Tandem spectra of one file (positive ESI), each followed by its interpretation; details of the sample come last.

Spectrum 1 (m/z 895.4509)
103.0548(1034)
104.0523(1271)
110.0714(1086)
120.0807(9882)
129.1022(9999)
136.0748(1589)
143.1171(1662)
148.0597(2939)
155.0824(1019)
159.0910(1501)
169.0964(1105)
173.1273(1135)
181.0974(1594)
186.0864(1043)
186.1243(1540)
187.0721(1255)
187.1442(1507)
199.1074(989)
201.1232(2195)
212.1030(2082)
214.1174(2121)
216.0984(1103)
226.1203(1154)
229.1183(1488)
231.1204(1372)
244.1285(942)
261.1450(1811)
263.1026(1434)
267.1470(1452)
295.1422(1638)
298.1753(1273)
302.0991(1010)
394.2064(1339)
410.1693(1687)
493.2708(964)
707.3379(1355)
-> Small ions: 103.0548 C8H7+. No formula scored well. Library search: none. It comes off at 357 s.

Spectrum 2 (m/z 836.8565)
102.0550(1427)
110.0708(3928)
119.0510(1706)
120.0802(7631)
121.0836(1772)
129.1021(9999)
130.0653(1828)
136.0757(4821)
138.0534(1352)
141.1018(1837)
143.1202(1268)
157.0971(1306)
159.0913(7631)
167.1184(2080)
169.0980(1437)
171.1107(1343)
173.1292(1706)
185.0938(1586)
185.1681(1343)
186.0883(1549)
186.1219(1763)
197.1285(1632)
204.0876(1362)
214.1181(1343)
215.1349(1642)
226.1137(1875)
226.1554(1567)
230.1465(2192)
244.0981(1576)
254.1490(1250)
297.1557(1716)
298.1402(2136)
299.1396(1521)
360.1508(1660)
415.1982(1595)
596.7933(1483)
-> Small ions: 130.0653 C9H8N+, 102.0550 C4H8NO2+. No formula scored well. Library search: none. It comes off at 358 s.

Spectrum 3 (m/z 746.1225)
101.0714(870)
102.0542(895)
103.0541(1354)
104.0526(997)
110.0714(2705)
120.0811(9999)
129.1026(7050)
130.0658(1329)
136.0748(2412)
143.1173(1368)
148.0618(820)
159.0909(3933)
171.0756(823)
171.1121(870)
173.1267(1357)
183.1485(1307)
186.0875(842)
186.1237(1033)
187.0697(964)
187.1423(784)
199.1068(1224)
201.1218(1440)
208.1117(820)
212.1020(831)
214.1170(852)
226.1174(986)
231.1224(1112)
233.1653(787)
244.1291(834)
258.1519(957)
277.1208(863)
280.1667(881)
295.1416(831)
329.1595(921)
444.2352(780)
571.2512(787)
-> Small ions: 130.0658 C9H8N+, 103.0541 C8H7+, 102.0542 C4H8NO2+, 101.0714 C4H9N2O+. No formula scored well. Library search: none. It comes off at 359 s.

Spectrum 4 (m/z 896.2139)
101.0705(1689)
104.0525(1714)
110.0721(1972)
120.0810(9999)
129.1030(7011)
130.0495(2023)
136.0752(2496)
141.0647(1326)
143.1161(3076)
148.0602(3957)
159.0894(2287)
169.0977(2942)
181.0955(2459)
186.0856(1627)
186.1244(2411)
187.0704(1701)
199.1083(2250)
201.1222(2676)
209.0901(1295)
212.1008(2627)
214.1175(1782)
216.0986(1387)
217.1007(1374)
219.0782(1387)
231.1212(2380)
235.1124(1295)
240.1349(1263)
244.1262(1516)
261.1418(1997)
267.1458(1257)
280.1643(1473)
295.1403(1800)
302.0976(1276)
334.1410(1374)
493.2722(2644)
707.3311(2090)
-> Small ions: 101.0705 C4H9N2O+. No formula scored well. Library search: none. It comes off at 359 s.

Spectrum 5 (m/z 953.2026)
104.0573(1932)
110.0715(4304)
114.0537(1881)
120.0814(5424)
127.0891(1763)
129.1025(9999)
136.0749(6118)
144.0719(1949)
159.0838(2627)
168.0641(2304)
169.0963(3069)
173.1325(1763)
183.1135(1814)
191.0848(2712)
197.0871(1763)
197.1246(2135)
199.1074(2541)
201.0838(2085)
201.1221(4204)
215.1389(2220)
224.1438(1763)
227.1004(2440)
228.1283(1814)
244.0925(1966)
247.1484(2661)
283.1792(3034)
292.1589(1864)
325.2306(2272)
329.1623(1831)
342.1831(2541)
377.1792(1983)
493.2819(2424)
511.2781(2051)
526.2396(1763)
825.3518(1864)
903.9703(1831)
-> Small ions: 173.1325 C13H17+. No formula scored well. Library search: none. It comes off at 360 s.

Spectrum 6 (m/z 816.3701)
102.0555(1842) = C4H8NO2+
103.0532(1848) = C8H7+
110.0705(2335) = C5H8N3+
120.0801(9638)
129.1016(9999)
130.0616(1665) = C4H8N3O2+
136.0759(3789) = C8H10NO+
143.1188(1440) = C7H15N2O+
145.0642(1171) = C10H9O+
148.0578(1460)
155.0812(1730) = C7H11N2O2+
159.0893(4013)
167.1187(1177) = C9H15N2O+
173.1294(1224) = C8H17N2O2+
181.0983(1184) = C9H13N2O2+
186.0875(1947) = C7H12N3O3+
187.1060(1236)
199.1074(1184) = C9H15N2O3+
201.1226(3381) = C9H17N2O3+
212.1002(1586)
214.1178(1177) = C9H16N3O3+
230.1483(1263)
233.1625(1283)
249.1248(1559) = C13H17N2O3+
254.1458(1243) = C7H20N5O5+
262.1207(1118)
267.1468(1960)
279.1007(1210)
295.1385(1605)
298.1432(1230)
298.1696(1795)
302.0940(1415)
352.1599(1105)
364.1656(1177) = C21H22N3O3+
410.1692(1277)
523.2612(1118)
-> Tentative composition C45H50N7O8+. It comes off at 361 s.

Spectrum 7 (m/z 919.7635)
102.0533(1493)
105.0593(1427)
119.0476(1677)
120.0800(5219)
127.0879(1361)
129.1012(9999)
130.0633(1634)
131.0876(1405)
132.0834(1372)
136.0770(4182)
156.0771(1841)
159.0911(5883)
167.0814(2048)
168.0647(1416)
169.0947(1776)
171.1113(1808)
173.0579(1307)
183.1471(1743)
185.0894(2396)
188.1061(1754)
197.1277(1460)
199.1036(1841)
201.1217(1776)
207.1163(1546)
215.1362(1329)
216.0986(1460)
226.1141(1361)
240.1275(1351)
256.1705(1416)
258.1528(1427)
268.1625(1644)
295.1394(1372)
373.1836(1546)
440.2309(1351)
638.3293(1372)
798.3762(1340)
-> Small ions: 136.0770 C8H10NO+, 127.0879 C6H11N2O+. No formula scored well. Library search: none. It comes off at 363 s.

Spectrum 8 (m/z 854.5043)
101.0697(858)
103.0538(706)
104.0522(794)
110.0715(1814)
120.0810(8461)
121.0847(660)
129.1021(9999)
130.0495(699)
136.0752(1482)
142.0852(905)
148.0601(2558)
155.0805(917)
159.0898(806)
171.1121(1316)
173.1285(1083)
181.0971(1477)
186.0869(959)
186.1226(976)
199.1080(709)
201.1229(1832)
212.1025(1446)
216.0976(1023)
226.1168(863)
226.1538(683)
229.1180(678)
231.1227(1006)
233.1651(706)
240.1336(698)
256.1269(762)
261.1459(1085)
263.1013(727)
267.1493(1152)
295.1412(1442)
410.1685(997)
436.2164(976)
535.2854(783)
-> Small ions: 101.0697 C4H9N2O+. No formula scored well. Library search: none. It comes off at 363 s.

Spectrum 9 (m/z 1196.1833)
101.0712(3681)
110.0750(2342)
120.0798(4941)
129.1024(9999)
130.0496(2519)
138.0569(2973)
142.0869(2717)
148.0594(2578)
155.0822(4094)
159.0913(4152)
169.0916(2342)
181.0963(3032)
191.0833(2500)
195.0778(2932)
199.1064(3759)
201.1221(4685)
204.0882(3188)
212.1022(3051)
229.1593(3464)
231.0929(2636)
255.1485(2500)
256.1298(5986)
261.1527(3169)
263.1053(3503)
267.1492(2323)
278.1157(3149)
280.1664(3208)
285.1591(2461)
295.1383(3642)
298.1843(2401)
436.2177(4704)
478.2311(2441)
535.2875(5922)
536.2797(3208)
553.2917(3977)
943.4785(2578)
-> Small ions: 130.0496 C5H8NO3+, 101.0712 C4H9N2O+. No formula scored well. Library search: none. It comes off at 364 s.

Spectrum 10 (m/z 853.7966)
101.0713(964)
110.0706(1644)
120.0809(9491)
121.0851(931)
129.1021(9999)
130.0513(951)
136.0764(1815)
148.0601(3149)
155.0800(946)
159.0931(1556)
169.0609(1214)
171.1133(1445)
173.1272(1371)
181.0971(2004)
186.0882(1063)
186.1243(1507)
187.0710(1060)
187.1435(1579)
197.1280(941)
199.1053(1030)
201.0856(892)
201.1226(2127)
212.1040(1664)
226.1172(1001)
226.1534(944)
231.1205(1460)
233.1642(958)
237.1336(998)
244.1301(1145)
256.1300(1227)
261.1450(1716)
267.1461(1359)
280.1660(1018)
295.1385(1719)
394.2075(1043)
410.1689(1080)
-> Small ions: 101.0713 C4H9N2O+. No formula scored well. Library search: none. It comes off at 364 s.

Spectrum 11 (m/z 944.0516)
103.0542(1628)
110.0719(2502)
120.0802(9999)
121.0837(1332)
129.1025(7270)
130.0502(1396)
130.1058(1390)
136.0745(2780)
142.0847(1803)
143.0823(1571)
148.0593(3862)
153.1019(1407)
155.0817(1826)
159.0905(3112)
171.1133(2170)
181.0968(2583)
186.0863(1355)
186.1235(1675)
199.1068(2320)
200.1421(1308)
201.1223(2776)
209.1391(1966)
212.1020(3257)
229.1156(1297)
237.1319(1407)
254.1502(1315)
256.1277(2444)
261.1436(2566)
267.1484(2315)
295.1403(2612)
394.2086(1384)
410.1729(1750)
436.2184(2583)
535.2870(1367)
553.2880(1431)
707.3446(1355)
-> Small ions: 130.0502 C5H8NO3+, 103.0542 C8H7+. No formula scored well. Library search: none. It comes off at 365 s.

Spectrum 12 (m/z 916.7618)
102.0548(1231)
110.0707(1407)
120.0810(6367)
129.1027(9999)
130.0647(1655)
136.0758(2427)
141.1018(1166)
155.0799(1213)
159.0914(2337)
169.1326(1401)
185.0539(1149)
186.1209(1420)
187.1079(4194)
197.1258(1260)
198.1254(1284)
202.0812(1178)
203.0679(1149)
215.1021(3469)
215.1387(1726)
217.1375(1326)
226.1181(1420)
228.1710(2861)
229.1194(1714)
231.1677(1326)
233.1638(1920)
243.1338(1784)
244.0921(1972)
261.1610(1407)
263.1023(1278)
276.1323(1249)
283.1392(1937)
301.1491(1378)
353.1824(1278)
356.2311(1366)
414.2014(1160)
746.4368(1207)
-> Small ions: 159.0914 C10H11N2+, 102.0548 C4H8NO2+. No formula scored well. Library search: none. It comes off at 383 s.

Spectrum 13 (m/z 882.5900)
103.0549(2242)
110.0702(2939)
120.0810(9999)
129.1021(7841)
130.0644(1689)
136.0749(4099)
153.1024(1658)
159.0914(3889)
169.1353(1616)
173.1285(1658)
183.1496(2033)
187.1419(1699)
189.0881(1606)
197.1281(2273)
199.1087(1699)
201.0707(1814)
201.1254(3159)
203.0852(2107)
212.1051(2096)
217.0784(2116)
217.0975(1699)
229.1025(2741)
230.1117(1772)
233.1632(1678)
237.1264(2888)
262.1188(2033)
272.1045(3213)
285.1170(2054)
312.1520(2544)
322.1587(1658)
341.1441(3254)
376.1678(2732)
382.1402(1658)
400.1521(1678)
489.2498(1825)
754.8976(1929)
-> Small ions: 159.0914 C10H11N2+, 103.0549 C8H7+. No formula scored well. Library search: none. It comes off at 383 s.

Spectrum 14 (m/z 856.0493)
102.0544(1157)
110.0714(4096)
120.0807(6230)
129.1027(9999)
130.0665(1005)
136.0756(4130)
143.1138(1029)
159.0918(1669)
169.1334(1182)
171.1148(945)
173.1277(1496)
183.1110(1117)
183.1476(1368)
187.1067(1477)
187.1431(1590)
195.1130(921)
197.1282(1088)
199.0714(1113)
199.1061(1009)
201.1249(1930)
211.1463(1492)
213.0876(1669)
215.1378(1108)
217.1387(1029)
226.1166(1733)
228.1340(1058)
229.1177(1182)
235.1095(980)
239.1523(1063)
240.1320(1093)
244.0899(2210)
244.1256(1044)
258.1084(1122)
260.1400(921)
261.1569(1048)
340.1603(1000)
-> Small ions: 102.0544 C4H8NO2+. No formula scored well. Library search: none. It comes off at 387 s.

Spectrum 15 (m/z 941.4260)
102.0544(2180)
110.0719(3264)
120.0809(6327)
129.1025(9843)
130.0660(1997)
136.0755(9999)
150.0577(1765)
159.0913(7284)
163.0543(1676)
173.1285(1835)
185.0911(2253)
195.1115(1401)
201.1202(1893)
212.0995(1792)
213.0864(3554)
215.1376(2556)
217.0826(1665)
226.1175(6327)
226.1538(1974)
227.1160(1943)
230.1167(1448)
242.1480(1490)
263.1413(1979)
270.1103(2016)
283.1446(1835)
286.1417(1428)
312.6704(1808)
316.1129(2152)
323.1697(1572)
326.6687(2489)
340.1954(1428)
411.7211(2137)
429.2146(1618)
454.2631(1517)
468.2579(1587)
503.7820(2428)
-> Small ions: 130.0660 C9H8N+, 102.0544 C4H8NO2+. No formula scored well. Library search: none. It comes off at 388 s.

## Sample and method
Source: Homo sapiens
Acquired on: maXis
Method: aqueous extract, maXis
Material: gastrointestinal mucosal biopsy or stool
Project: Human dataset
Keywords: Human, Gastrointestinal tract
